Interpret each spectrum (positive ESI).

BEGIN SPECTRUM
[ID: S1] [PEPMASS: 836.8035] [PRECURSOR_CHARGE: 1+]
m=563.5772 h=999 C38H75O2+;
m=537.5952 h=639 C37H77O+;
m=551.6313 h=392;
m=565.6299 h=363 C39H81O+;
m=579.6442 h=309 C40H83O+;
m=577.6783 h=303;
m=818.9149 h=262;
m=819.9789 h=223;
m=549.6611 h=188;
m=777.7249 h=159;
m=591.7214 h=158;
m=535.5964 h=76;
m=523.6599 h=72;
m=776.7640 h=65
END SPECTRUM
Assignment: Tentative composition C53H106NO5+. tR 4370 s.

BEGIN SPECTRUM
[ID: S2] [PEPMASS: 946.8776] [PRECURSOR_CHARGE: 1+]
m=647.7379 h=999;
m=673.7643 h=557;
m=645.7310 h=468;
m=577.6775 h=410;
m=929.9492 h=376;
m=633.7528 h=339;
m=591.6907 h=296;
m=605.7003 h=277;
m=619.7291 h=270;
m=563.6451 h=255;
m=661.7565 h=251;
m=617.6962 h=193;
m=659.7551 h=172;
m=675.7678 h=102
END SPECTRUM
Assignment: Tentative composition C60H116NO6+. tR 4375 s.

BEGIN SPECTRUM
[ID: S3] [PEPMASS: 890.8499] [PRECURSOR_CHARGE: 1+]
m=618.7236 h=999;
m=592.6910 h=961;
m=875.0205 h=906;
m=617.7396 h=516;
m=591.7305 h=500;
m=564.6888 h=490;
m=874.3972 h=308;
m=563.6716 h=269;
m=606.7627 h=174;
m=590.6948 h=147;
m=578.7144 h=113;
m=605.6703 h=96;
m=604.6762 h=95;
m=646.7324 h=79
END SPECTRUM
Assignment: Tentative composition C57H112NO5+. This scan alone may not settle the call. tR 4376 s.

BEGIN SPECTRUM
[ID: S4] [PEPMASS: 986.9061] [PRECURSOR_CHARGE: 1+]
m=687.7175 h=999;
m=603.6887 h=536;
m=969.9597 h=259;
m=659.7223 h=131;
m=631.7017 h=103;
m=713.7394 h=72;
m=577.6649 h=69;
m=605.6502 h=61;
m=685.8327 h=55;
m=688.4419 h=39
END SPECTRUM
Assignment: Ion formula C63H120NO6+; adduct and structure open. This scan alone may not settle the call. tR 4385 s.

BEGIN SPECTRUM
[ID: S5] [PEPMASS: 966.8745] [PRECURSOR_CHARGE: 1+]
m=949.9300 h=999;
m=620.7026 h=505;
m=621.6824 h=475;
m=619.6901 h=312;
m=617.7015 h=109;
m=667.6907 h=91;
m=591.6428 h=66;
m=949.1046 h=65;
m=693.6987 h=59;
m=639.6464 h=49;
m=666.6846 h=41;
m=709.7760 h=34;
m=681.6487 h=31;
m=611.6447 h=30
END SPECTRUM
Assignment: Tentative composition C63H114NO5+. The selected precursor is its M+2 isotope peak. tR 4370 s.

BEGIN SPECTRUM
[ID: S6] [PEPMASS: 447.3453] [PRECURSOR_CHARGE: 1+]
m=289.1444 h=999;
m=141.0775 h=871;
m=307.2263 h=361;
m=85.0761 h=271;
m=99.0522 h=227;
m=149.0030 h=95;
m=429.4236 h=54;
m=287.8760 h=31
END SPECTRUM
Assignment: Tentative composition C28H47O4+. This scan alone may not settle the call. Some main peaks are unassigned, so the spectrum may be mixed. tR 4367 s.

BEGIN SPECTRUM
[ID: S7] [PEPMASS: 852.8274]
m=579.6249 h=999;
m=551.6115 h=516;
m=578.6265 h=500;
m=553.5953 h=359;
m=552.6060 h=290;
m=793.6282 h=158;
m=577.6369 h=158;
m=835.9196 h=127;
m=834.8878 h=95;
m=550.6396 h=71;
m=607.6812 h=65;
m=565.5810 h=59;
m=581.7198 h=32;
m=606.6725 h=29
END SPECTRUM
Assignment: Tentative composition C54H108NO5+. The selected precursor is its M+2 isotope peak. tR 4372 s.

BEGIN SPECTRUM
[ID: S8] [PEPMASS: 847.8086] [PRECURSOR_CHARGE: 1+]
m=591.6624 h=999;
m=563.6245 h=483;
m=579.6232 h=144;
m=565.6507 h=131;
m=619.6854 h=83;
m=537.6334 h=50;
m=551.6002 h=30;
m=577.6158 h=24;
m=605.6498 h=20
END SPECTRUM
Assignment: Tentative composition C55H107O5+. This scan alone may not settle the call. tR 4382 s.

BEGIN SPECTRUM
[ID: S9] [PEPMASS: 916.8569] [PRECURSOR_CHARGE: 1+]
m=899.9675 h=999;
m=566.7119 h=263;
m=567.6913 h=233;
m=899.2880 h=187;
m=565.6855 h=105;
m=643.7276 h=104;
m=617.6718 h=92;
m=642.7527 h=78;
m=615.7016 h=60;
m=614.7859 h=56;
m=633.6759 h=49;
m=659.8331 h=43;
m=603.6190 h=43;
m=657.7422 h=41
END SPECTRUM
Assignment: Tentative composition C59H112NO5+. The selected precursor is its M+2 isotope peak. tR 4371 s.

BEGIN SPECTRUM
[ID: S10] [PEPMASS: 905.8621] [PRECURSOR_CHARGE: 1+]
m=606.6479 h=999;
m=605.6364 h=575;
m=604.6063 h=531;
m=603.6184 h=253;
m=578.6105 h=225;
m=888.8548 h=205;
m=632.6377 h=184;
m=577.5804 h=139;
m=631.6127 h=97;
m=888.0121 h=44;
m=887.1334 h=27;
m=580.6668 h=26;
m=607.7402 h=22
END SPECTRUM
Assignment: Tentative composition C57H113N2O5+. This scan alone may not settle the call. tR 4381 s.

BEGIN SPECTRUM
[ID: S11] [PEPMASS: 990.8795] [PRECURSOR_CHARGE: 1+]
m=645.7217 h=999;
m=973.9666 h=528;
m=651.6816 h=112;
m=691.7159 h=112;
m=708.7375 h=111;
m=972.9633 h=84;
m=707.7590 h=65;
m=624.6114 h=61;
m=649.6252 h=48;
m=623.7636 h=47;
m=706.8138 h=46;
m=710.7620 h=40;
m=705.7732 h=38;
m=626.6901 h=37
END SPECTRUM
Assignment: Tentative composition C65H116NO5+. This scan alone may not settle the call. tR 4366 s.

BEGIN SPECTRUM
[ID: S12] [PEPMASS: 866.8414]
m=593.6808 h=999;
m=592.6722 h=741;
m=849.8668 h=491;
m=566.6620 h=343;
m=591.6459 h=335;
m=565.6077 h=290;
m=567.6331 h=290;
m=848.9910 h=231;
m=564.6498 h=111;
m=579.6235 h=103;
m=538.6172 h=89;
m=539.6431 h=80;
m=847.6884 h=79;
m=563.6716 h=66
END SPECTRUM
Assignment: Tentative composition C55H110NO5+. The selected precursor is its M+2 isotope peak. tR 4380 s.

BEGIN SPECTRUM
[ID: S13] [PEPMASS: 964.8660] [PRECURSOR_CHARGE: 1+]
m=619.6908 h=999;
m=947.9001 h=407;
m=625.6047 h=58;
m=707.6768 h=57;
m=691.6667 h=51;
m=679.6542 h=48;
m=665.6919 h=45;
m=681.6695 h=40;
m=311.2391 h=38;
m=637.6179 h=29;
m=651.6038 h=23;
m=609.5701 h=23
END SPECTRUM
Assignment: Tentative composition C63H114NO5+. This scan alone may not settle the call. tR 4365 s.

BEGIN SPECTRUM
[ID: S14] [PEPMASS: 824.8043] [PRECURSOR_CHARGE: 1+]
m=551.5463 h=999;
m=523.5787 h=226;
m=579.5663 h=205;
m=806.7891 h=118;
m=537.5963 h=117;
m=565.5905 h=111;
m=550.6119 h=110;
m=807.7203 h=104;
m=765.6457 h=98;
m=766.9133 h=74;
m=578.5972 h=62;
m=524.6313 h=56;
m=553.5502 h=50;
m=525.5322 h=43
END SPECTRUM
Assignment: Ion formula C52H106NO5+; adduct and structure open. tR 4368 s.

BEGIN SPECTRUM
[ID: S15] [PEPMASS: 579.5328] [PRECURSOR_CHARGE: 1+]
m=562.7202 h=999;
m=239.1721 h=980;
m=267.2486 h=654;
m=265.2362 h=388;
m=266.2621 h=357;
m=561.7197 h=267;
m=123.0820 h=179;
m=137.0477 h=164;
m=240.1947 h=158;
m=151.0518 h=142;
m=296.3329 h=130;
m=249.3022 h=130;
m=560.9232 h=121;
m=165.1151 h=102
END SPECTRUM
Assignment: Ion formula C37H71O4+; adduct and structure open. This scan alone may not settle the call. tR 4377 s.

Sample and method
Sample origin: Homo sapiens
Mass spectrometer: LTQ Orbitrap Velos
Sample: method: lipidomics, positive mode; treatment: mock infection; time: 0 hours; material: Calu-3 2B4 cells
Dataset: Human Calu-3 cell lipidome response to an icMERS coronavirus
